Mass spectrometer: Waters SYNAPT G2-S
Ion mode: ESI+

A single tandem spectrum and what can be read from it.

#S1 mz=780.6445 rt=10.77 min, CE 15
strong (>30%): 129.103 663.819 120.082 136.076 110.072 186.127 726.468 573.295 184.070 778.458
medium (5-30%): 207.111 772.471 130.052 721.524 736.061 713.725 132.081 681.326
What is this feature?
Small ions: 132.081 C9H10N+, 129.103 C6H13N2O+. The spectrum may be mixed.
